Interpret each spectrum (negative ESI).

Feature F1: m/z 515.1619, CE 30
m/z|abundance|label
128.0351|0.682|C5H6NO3-
239.0673|0.639|C10H11N2O5-
368.1053|0.024|
386.1205|0.027|
479.1412|0.027|
497.1520|0.286|C20H25N4O11- loss of H2O
515.1647|1.000|C20H27N4O12- (precursor)
-> Likely formula C20H28N4O12 ([M-H]-, ion C20H27N4O12-). Retention 469 s.
Structure candidates for C20H28N4O12 [M-H]-, most likely first: O=C(O)CCC(NC(=O)C(CCC(=O)O)NC(=O)C(CCC(=O)O)NC(=O)C1CCC(=O)N1)C(=O)O (in silico) 0.13; O=C(O)CCC1NC(=O)C(CCC(=O)O)NC(=O)C(CCC(=O)O)NC(=O)C(CCC(=O)O)NC1=O (in silico) 0.07; something else 0.80

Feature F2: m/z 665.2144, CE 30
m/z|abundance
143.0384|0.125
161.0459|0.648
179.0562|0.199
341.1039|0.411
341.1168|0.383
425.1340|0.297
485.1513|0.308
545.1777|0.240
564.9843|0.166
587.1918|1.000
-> Likely formula C24H42O21 ([M-H]-, ion C24H41O21-). Retention 479 s.

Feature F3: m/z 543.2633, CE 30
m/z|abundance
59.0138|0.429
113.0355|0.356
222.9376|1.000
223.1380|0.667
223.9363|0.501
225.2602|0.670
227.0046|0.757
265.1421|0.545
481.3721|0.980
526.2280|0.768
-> Fragments with one fitting formula: 113.0355 C4H5N2O2-, 59.0138 C2H3O2-. Retention 464 s.

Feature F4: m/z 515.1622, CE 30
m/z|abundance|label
128.0353|0.651|C5H6NO3-
239.0672|0.596|C10H11N2O5-
257.0769|0.022|
368.1044|0.028|
497.1517|0.260|C20H25N4O11- loss of H2O
515.1636|1.000|C20H27N4O12- (precursor)
-> Likely formula C20H28N4O12 ([M-H]-, ion C20H27N4O12-). Retention 469 s.
Structure candidates for C20H28N4O12 [M-H]-, most likely first: O=C(O)CCC(NC(=O)C(CCC(=O)O)NC(=O)C(CCC(=O)O)NC(=O)C1CCC(=O)N1)C(=O)O (in silico) 0.13; O=C(O)CCC1NC(=O)C(CCC(=O)O)NC(=O)C(CCC(=O)O)NC(=O)C(CCC(=O)O)NC1=O (in silico) 0.07; something else 0.80

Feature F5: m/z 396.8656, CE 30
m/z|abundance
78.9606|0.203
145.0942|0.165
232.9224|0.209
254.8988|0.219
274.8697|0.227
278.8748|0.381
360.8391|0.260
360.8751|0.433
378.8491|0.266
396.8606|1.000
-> Reads as inorganic or metal-containing ion. A better scan would help confirm this. Retention 584 s.

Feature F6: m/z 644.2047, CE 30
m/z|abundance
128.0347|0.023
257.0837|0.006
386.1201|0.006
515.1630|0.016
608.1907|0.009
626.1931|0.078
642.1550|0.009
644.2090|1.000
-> Precursor loses H2O to 626.1931, C5H7NO3 to 515.1630. Fragments with one fitting formula: 128.0347 C5H6NO3-. Ranked ion formulas (unconfirmed): C35H35NO9P- (90% of fragment height). Retention 484 s.

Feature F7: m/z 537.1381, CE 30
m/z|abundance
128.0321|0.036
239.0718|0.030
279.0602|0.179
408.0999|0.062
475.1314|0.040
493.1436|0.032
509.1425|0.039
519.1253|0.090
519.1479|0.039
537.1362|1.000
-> Precursor loses CO to 509.1425. Ranked ion formulas (unconfirmed): C23H25N2O13- (77% of fragment height). Retention 474 s.

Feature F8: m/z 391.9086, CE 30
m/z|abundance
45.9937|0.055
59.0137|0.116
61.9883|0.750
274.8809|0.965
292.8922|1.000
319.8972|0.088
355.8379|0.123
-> Reads as inorganic or metal-containing ion. Retention 581 s.

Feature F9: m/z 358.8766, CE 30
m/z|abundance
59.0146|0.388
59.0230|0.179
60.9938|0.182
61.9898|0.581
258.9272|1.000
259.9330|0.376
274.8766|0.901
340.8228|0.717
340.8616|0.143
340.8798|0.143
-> Reads as inorganic or metal-containing ion. A better scan would help confirm this. Retention 586 s.

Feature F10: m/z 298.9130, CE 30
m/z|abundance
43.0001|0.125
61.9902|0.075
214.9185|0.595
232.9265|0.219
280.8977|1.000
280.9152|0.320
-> Reads as inorganic or metal-containing ion. A better scan would help confirm this. Retention 619 s.

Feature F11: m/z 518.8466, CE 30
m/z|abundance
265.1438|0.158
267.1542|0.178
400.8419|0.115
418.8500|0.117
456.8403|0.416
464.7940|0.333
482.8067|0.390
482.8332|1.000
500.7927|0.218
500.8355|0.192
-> Reads as inorganic or metal-containing ion. A better scan would help confirm this. Retention 592 s.

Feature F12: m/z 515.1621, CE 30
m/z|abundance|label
128.0352|0.614|C5H6NO3-
239.0677|0.606|C10H11N2O5-
257.0782|0.022|
350.0971|0.022|
368.1084|0.036|C15H18N3O8- loss of C5H9NO4
386.1196|0.022|
479.1424|0.030|C20H23N4O10- loss of 2 H2O
497.1501|0.264|C20H25N4O11- loss of H2O
515.1632|1.000|C20H27N4O12- (precursor)
-> Likely formula C20H28N4O12 ([M-H]-, ion C20H27N4O12-). Retention 473 s.
Structure candidates for C20H28N4O12 [M-H]-, most likely first: O=C(O)CCC(NC(=O)C(CCC(=O)O)NC(=O)C(CCC(=O)O)NC(=O)C1CCC(=O)N1)C(=O)O (in silico) 0.13; O=C(O)CCC1NC(=O)C(CCC(=O)O)NC(=O)C(CCC(=O)O)NC(=O)C(CCC(=O)O)NC1=O (in silico) 0.07; something else 0.80

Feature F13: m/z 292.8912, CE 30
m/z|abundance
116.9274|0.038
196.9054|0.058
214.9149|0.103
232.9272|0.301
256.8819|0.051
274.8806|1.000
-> Reads as inorganic or metal-containing ion. Retention 583 s.

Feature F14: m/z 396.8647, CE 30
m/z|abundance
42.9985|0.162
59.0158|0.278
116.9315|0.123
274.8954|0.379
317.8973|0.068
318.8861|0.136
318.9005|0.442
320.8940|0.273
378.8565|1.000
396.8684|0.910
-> Reads as inorganic or metal-containing ion. A better scan would help confirm this. Retention 594 s.

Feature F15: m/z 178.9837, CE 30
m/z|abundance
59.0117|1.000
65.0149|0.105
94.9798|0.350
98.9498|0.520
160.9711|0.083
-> Reads as inorganic or metal-containing ion. A better scan would help confirm this. The spectrum may be mixed. Retention 618 s.

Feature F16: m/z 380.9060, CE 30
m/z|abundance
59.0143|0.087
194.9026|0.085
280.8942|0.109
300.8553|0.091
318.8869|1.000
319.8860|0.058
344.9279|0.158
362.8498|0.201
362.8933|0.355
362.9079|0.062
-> Reads as inorganic or metal-containing ion. A better scan would help confirm this. The spectrum may be mixed. Retention 591 s.

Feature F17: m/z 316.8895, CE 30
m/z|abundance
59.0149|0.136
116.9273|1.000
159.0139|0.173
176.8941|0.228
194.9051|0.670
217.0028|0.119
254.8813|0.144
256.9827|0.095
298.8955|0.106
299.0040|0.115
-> Reads as inorganic or metal-containing ion. A better scan would help confirm this. The spectrum may be mixed. Retention 472 s.

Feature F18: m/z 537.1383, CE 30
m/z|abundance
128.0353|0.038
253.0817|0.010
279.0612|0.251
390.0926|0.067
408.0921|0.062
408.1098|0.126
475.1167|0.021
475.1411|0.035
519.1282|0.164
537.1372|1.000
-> Precursor loses H2O to 519.1282. Fragments with one fitting formula: 128.0353 C5H6NO3-. Retention 469 s.

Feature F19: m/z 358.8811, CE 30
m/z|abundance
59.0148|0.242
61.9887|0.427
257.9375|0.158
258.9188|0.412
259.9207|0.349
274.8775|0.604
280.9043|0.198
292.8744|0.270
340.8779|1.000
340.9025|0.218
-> Reads as inorganic or metal-containing ion. Retention 594 s.

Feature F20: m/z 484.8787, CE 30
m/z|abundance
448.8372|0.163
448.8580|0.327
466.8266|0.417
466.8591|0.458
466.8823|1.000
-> Reads as inorganic or metal-containing ion. A better scan would help confirm this. Retention 619 s.

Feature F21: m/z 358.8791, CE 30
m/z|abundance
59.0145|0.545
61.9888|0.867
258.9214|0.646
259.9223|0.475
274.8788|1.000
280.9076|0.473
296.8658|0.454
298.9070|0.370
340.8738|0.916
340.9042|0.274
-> Reads as inorganic or metal-containing ion. Retention 589 s.

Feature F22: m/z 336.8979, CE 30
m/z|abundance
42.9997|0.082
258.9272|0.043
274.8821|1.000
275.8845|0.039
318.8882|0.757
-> Reads as inorganic or metal-containing ion. Retention 590 s.

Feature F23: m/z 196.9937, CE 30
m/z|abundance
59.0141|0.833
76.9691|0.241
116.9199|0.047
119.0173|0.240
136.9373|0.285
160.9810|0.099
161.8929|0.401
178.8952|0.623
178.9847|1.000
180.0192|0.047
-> Reads as inorganic or metal-containing ion. Retention 585 s.

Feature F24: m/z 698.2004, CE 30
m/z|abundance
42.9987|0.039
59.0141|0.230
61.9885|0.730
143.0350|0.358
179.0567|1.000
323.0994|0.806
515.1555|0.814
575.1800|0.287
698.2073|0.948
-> Fragments with one fitting formula: 59.0141 C2H3O2-. Ranked ion formulas (unconfirmed): C41H32NO10- (96% of fragment height). Retention 465 s.

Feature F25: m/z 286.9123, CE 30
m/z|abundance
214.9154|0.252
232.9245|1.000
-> Reads as inorganic or metal-containing ion. A better scan would help confirm this. Retention 584 s.

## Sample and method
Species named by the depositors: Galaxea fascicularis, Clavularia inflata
Instrument: ABI Sciex 6600 TripleTOF
Time: 72 h
Treatment: control (27 °C)
Method: HILIC, negative mode
Material: whole coral holobiont
Study: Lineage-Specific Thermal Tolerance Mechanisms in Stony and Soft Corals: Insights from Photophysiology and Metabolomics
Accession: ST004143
